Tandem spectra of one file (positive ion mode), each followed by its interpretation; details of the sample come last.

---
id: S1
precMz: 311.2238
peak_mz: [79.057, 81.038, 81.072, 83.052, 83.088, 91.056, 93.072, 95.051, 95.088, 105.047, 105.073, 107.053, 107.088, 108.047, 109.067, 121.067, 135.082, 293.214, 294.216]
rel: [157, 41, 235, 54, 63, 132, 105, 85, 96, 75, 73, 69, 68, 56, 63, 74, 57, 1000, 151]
ion: [null, null, null, null, null, null, null, null, null, null, null, null, null, null, null, null, "C9H11O+", "C18H29O3+", null]
Assignment: Likely formula C18H30O4 ([M+H]+, ion C18H31O4+). Retention 3.4 min.

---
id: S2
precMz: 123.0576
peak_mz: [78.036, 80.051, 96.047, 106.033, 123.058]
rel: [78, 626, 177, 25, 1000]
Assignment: Best ion formula, uncertain: C4H12O2P+. Possibly formed in the source. Retention 3.4 min.

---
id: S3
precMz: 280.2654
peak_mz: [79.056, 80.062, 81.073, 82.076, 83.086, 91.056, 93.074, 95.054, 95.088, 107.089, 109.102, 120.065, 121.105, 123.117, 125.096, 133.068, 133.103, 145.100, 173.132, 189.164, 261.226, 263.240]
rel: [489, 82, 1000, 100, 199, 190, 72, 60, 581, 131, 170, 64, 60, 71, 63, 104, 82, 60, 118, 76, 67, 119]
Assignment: Ion formula C18H34NO+; adduct and structure open. A better scan would help confirm this. Some main peaks are unassigned, so the spectrum may be mixed. Retention 3.4 min.

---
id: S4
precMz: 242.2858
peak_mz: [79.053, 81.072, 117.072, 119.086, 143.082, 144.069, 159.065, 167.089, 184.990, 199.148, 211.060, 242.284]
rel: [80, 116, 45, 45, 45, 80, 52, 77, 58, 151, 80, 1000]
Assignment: Best ion formula, uncertain: C16H36N+. A better scan would help confirm this. Retention 3.4 min.

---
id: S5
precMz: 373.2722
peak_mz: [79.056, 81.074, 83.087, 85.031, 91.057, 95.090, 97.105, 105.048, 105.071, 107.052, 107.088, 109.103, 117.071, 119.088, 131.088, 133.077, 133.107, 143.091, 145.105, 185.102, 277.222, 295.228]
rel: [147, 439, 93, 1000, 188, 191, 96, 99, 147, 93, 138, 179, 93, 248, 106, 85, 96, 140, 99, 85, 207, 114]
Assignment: Best ion formula, uncertain: C24H37O3+. Some main peaks are unassigned, so the spectrum may be mixed. Retention 3.3 min.

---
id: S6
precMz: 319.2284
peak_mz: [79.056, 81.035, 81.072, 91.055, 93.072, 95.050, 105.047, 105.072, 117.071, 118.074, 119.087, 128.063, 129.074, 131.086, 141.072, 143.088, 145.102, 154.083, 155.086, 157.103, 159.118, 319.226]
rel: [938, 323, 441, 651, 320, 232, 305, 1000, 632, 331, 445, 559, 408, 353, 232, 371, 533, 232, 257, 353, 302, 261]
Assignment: Ion formula C20H31O3+; adduct and structure open. A better scan would help confirm this. Some main peaks are unassigned, so the spectrum may be mixed. Retention 3.4 min.

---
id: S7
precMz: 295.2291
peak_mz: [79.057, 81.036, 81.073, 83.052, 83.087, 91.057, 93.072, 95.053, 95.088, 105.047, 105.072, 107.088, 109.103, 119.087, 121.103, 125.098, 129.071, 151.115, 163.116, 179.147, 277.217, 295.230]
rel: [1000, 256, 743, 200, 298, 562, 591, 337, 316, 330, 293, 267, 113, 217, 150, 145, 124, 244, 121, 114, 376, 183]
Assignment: Ion formula C18H31O3+; adduct and structure open. A better scan would help confirm this. Some main peaks are unassigned, so the spectrum may be mixed. Retention 3.3 min.

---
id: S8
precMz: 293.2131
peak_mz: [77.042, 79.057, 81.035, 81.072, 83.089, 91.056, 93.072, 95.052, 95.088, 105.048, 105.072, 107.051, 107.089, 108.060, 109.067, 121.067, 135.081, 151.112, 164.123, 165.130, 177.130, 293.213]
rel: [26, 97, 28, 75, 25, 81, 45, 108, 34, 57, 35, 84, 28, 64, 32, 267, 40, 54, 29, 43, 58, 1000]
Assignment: Ion formula C18H29O3+; adduct and structure open. A better scan would help confirm this. Retention 3.4 min.

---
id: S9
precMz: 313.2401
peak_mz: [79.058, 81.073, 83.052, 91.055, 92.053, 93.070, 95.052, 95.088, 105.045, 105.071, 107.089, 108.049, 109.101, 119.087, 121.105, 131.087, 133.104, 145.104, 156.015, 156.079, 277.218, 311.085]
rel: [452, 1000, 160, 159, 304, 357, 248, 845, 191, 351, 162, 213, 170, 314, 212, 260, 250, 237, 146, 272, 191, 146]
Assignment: Best ion formula, uncertain: C18H33O4+. Some main peaks are unassigned, so the spectrum may be mixed. Retention 3.2 min.

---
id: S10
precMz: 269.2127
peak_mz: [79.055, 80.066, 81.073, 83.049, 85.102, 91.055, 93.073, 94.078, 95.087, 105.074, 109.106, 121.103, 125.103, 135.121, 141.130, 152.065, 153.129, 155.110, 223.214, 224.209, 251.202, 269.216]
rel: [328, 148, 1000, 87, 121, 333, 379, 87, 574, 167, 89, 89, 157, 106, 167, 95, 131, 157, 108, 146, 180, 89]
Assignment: Best ion formula, uncertain: C16H29O3+. Some main peaks are unassigned, so the spectrum may be mixed. Retention 3.5 min.

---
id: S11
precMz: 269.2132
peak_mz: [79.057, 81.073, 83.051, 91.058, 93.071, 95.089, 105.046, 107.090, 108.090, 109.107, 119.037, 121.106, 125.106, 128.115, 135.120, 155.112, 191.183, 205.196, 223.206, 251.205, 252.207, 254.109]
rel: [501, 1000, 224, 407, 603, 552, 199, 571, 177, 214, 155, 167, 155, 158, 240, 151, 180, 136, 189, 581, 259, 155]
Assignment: Ion formula C16H29O3+; adduct and structure open. A better scan would help confirm this. Some main peaks are unassigned, so the spectrum may be mixed. Retention 3.5 min.

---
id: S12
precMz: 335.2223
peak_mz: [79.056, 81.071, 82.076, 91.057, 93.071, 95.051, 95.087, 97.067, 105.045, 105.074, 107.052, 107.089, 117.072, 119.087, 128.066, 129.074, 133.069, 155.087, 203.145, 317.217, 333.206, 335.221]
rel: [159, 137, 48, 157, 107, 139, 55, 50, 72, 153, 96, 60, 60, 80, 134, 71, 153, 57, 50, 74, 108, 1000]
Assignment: Ion formula C20H31O4+; adduct and structure open. A better scan would help confirm this. Retention 3.2 min.

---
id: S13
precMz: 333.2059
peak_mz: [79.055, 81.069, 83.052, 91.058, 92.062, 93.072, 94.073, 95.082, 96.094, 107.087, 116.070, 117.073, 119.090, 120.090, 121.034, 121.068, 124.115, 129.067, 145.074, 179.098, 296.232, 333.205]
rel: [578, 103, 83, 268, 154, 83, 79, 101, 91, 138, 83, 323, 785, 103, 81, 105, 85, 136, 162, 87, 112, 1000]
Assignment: Best ion formula, uncertain: C18H30NaO4+. This ion alone may not settle the call. Retention 3.5 min.

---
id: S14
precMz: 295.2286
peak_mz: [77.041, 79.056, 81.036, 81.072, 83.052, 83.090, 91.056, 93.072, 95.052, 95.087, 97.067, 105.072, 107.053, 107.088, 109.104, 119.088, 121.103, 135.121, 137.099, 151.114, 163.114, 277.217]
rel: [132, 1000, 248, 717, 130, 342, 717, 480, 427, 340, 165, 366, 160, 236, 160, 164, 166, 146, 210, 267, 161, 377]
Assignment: Ion formula C18H31O3+; adduct and structure open. A better scan would help confirm this. Some main peaks are unassigned, so the spectrum may be mixed. Retention 3.2 min.

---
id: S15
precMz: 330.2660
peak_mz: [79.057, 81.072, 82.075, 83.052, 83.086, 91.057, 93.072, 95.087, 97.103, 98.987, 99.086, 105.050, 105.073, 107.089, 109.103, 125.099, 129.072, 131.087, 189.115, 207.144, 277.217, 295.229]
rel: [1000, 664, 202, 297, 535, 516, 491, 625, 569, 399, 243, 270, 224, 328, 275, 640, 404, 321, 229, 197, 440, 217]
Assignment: Best ion formula, uncertain: C18H36NO4+. A better scan would help confirm this. Some main peaks are unassigned, so the spectrum may be mixed. Retention 3.2 min.

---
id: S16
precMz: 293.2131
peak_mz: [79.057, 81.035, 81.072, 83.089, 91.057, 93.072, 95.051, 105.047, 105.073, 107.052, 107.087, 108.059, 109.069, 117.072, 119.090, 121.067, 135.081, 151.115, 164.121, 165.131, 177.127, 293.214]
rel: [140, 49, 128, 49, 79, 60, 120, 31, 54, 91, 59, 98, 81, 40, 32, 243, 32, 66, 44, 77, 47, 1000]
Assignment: Best ion formula, uncertain: C18H29O3+. A better scan would help confirm this. Retention 3.4 min.

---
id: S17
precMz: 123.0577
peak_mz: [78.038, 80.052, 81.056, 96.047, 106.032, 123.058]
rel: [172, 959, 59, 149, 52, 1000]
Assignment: Neutral losses: HCN to 96.047, HNCO to 80.052. Retention 3.4 min.

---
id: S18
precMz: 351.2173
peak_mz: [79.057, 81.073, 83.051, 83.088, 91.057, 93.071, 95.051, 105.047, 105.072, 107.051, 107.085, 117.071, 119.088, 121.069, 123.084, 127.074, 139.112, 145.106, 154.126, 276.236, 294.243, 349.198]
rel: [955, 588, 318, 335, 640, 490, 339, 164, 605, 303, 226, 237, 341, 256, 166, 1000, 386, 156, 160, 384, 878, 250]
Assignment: Likely formula C20H30O5 ([M+H]+, ion C20H31O5+). Some main peaks are unassigned, so the spectrum may be mixed. Retention 3.3 min.

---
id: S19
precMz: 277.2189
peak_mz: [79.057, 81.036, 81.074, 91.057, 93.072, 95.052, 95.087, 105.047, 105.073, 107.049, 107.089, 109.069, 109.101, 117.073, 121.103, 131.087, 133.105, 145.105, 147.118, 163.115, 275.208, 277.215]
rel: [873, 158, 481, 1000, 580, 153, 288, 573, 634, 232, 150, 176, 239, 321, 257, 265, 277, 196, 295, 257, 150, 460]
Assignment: Ion formula C18H29O2+; adduct and structure open. A better scan would help confirm this. Some main peaks are unassigned, so the spectrum may be mixed. Retention 3.2 min.

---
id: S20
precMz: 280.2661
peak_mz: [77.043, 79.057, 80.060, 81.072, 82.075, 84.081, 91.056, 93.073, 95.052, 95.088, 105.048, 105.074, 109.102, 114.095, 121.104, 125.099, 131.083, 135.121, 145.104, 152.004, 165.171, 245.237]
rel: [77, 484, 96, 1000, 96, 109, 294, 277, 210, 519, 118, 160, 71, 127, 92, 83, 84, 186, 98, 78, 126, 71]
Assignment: Best ion formula, uncertain: C18H34NO+. Some main peaks are unassigned, so the spectrum may be mixed. Retention 3.5 min.

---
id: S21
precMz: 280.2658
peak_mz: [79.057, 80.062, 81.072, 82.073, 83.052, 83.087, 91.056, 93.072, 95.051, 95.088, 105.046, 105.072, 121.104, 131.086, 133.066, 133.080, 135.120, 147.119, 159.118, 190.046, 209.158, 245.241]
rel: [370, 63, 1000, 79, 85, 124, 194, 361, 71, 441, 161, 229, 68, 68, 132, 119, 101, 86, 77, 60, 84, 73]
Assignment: Ion formula C18H34NO+; adduct and structure open. A better scan would help confirm this. Some main peaks are unassigned, so the spectrum may be mixed. Retention 3.5 min.

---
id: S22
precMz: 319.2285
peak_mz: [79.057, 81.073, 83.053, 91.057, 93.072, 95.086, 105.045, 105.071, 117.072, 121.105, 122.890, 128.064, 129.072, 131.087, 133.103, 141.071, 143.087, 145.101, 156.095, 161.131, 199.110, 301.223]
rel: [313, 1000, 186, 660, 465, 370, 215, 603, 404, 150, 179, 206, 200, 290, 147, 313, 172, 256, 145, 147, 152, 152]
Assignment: Ion formula C20H31O3+; adduct and structure open. A better scan would help confirm this. Some main peaks are unassigned, so the spectrum may be mixed. Retention 3.4 min.

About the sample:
Species: Mus musculus
MS platform: maXis
Study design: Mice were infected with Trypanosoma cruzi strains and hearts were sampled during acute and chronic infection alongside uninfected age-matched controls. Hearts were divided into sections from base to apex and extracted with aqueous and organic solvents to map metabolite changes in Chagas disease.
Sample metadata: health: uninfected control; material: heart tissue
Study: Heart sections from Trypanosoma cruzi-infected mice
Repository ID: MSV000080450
